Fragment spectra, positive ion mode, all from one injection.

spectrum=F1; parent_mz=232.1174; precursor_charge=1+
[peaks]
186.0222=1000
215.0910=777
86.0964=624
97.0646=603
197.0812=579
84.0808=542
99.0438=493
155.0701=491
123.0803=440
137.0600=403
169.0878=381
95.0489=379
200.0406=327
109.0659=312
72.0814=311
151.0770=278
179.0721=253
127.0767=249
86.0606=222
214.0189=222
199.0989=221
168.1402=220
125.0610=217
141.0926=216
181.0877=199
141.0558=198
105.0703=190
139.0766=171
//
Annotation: Ion formula C10H18NO5+; adduct and structure open. Confidence 0.99. tR 0.7 min.
Annotated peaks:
- 95.0489 = C6H7O+
- 97.0646 = C6H9O+
- 99.0438 = C5H7O2+
- 105.0703 = C8H9+
- 109.0659 = C7H9O+
- 137.0600 = C8H9O2+ (loss of C2H9NO3)
- 155.0701 = C8H11O3+ (loss of C2H7NO2)
- 197.0812 = C10H13O4+ (loss of H2O + NH3)
- 215.0910 = C10H15O5+ (loss of NH3)

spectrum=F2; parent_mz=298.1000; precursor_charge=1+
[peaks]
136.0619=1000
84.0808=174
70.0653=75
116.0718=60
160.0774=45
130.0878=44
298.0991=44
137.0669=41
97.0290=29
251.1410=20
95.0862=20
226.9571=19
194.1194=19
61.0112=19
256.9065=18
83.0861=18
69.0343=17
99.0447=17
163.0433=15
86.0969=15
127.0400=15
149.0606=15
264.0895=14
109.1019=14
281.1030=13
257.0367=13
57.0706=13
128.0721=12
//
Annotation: Fragments with one fitting formula: 84.0808 C5H10N+, 70.0653 C4H8N+. Commonly read as 84.0808 (lysine or pipecolate immonium), though other structures fit. tR 0.8 min.

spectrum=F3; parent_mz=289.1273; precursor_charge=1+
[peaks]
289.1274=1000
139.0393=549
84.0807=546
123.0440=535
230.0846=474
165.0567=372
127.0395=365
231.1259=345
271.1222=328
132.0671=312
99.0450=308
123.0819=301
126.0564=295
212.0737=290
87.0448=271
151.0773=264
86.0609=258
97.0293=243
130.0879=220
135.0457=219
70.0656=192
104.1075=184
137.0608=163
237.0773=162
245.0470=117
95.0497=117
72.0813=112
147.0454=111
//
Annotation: Fragments with one fitting formula: 137.0608 C8H9O2+, 127.0395 C6H7O3+, 104.1075 C5H14NO+, 99.0450 C5H7O2+, 97.0293 C5H5O2+, 95.0497 C6H7O+, 87.0448 C4H7O2+, 86.0609 C4H8NO+, 84.0807 C5H10N+, 72.0813 C4H10N+, 70.0656 C4H8N+. Commonly read as 104.1075 (choline), 84.0807 (lysine or pipecolate immonium), 70.0656 (proline immonium), though other structures fit. tR 0.8 min.

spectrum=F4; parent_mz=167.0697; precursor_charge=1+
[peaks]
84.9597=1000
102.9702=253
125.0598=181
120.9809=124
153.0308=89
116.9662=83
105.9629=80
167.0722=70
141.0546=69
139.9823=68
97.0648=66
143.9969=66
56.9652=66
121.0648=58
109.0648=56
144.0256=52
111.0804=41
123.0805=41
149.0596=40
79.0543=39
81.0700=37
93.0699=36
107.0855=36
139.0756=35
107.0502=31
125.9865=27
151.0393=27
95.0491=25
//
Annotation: Ion formula C9H11O3+; adduct and structure open. Some main peaks are unassigned, so the spectrum may be mixed. tR 0.8 min.

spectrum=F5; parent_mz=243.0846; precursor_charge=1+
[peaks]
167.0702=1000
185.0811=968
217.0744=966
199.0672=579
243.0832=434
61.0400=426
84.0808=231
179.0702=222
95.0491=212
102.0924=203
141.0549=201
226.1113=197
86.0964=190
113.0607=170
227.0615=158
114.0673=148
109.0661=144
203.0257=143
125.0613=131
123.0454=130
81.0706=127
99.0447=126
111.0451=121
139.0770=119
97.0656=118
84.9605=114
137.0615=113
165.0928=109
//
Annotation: Fragments with one fitting formula: 113.0607 C6H9O2+, 99.0447 C5H7O2+, 97.0656 C6H9O+, 84.0808 C5H10N+, 81.0706 C6H9+. Commonly read as 84.0808 (lysine or pipecolate immonium), though other structures fit. tR 0.8 min.

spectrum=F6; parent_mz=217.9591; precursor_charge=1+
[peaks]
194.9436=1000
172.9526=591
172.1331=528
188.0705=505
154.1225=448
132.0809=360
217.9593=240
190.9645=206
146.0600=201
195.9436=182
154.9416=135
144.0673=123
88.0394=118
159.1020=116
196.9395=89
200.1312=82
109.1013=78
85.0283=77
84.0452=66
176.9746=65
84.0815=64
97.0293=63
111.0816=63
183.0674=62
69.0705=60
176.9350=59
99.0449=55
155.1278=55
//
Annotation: Probably not a sample metabolite as such: iron adduct ion, FeC8H6N2S+. Confidence 0.87. tR 0.8 min.

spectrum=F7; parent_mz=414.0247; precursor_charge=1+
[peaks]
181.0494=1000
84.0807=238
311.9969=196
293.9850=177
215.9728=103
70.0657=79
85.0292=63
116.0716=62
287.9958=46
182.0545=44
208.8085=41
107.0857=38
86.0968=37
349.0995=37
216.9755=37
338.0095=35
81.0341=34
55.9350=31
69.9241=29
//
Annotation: Ranked ion formulas (unconfirmed): C17H13NNaO8S+, score 0.14. Fragments with one fitting formula: 116.0716 C5H10NO2+, 85.0292 C4H5O2+, 84.0807 C5H10N+, 70.0657 C4H8N+. Commonly read as 84.0807 (lysine or pipecolate immonium), though other structures fit. tR 0.8 min.

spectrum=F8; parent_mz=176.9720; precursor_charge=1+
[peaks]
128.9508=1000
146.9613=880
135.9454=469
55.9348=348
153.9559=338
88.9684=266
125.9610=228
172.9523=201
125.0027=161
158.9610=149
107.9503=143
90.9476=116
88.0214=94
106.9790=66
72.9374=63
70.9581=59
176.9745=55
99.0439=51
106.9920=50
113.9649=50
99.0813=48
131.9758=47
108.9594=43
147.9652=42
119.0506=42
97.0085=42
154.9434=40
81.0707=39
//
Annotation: Reads as inorganic or metal-containing ion. Confidence 0.80. tR 0.8 min.

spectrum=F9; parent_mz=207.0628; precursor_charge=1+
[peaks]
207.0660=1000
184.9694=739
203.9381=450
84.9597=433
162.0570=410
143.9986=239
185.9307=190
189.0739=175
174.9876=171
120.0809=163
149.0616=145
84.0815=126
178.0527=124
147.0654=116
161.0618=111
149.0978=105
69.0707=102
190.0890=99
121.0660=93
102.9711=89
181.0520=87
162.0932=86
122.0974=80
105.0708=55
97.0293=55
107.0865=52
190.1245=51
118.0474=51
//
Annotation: Fragments with one fitting formula: 107.0865 C8H11+, 105.0708 C8H9+, 97.0293 C5H5O2+, 69.0707 C5H9+. tR 0.8 min.

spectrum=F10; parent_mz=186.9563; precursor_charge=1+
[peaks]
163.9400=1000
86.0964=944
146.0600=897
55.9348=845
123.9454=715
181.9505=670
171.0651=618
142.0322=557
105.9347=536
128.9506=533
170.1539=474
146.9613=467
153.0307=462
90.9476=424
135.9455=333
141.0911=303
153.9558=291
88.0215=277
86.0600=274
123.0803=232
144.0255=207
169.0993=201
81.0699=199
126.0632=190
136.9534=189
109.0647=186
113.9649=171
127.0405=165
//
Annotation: Probably not a sample metabolite as such: iron adduct ion, FeC4H5NO4+. A better scan would help confirm this. Confidence 0.85. tR 0.8 min.

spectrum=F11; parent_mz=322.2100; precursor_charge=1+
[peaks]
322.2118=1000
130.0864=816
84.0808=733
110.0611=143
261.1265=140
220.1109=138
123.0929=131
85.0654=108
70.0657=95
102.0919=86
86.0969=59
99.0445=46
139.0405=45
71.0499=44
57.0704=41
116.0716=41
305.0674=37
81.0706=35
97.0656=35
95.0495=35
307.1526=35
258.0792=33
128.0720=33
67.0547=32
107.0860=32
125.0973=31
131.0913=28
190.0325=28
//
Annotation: Fragments with one fitting formula: 110.0611 C6H8NO+, 102.0919 C5H12NO+, 86.0969 C5H12N+, 85.0654 C5H9O+, 84.0808 C5H10N+, 71.0499 C4H7O+, 70.0657 C4H8N+, 57.0704 C4H9+. Commonly read as 84.0808 (lysine or pipecolate immonium), though other structures fit. tR 0.8 min.

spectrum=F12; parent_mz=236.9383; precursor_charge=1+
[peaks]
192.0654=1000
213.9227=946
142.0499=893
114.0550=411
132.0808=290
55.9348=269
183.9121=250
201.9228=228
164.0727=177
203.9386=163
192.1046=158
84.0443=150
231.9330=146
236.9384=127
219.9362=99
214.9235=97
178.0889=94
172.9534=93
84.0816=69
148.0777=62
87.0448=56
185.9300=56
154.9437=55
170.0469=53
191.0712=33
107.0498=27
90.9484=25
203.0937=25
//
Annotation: Probably not a sample metabolite as such: iron adduct ion, FeC4H7NO5S+. Confidence 0.77. tR 0.8 min.

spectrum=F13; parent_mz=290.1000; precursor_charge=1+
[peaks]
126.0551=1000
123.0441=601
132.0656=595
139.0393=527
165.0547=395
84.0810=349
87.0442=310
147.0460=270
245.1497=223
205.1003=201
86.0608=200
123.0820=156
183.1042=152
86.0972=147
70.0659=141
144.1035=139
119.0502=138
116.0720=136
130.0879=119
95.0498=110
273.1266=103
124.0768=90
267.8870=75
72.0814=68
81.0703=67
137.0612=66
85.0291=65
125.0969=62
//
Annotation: C15H16NO5+; most likely C15H15NO5 as [M+H]+. No structure assigned. A better scan would help confirm this. Confidence 0.74. tR 0.8 min.
Annotated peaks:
- 70.0659 = C4H8N+
- 72.0814 = C4H10N+
- 81.0703 = C6H9+
- 84.0810 = C5H10N+
- 85.0291 = C4H5O2+
- 86.0608 = C4H8NO+
- 87.0442 = C4H7O2+
- 95.0498 = C6H7O+
- 119.0502 = C8H7O+
- 123.0441 = C7H7O2+
- 124.0768 = C7H10NO+
- 126.0551 = C6H8NO2+
- 132.0656 = C5H10NO3+
- 139.0393 = C7H7O3+
- 165.0547 = C9H9O3+
- 183.1042 = C13H13N+•
Candidates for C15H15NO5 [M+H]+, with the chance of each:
- Cc1c(O)c(=O)ccn1C(Cc1ccc(O)cc1)C(=O)O (28%)
- Cc1cc(O)cc(=O)n1C(Cc1ccc(O)cc1)C(=O)O (in silico) (7%)
- other (65%)

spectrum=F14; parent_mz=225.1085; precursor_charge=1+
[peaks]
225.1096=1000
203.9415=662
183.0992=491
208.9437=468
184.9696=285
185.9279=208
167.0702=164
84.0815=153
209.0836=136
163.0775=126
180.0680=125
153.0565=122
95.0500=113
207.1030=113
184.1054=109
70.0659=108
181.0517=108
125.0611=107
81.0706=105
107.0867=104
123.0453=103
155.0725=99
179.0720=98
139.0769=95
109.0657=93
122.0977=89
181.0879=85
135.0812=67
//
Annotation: Losses from the precursor: C2H2O to 183.0992. Fragments with one fitting formula: 107.0867 C8H11+, 81.0706 C6H9+. tR 0.9 min.

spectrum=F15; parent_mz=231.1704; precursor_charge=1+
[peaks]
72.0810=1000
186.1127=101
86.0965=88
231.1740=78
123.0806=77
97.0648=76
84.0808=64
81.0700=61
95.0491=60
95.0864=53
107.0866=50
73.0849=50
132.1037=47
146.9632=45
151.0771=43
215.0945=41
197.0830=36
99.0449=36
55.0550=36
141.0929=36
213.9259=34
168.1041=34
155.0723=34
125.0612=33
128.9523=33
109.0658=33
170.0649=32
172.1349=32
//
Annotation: C11H23N2O3+; most likely C11H22N2O3 as [M+H]+. No structure assigned. Class: Carboxylic acids and derivatives. Confidence 0.90. tR 0.9 min.
Annotated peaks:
- 72.0810 = C4H10N+
- 81.0700 = C6H9+
- 84.0808 = C5H10N+
- 86.0965 = C5H12N+
- 95.0491 = C6H7O+
- 95.0864 = C7H11+
- 97.0648 = C6H9O+
- 107.0866 = C8H11+
- 186.1127 = C9H16NO3+ (loss of C2H7N)
Candidates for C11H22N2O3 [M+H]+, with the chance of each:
- ValylIsoleucine, CCC(C)C(NC(=O)C(N)C(C)C)C(=O)O (14%)
- Valylleucine, CC(C)CC(NC(=O)C(N)C(C)C)C(=O)O (11%)
- other (75%)

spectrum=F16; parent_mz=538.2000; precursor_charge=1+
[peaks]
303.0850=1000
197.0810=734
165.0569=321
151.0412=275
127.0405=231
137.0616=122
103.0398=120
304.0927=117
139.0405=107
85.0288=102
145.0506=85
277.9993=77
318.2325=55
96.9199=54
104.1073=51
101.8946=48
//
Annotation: Fragments with one fitting formula: 104.1073 C5H14NO+, 85.0288 C4H5O2+. tR 0.9 min.

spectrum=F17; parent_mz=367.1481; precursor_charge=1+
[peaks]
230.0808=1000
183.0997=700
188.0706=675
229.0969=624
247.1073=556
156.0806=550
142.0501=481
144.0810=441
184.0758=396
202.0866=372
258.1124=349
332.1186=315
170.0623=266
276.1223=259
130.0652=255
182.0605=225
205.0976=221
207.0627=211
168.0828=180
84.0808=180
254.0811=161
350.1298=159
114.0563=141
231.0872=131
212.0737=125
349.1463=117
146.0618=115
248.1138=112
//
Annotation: Fragments with one fitting formula: 156.0806 C11H10N+, 144.0810 C10H10N+, 142.0501 C6H8NO3+, 130.0652 C9H8N+, 84.0808 C5H10N+. Commonly read as 130.0652 (indole methylene), 84.0808 (lysine or pipecolate immonium), though other structures fit. tR 0.9 min.

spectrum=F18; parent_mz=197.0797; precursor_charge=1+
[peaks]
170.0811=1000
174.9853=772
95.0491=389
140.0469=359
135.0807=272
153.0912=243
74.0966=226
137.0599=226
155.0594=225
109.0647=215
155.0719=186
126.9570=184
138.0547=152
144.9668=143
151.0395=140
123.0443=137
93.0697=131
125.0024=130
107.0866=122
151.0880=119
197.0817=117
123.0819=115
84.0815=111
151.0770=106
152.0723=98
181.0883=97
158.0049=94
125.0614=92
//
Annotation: Fragments with one fitting formula: 93.0697 C7H9+. tR 0.9 min.

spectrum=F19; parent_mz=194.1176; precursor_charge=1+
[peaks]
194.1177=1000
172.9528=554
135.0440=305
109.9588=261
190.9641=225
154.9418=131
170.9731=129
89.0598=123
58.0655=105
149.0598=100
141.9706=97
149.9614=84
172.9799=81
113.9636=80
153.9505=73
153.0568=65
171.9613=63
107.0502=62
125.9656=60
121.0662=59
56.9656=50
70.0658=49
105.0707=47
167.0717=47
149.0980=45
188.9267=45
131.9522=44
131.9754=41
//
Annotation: Tentative composition C11H16NO2+. tR 0.9 min.

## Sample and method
Sample origin: Homo sapiens
Acquired on: Q Exactive
Preparation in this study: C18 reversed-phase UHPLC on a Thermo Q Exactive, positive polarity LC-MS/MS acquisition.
Method: C18 RP-UHPLC, positive mode, Q Exactive
Material: feces
Data set: ONR HumanStudy
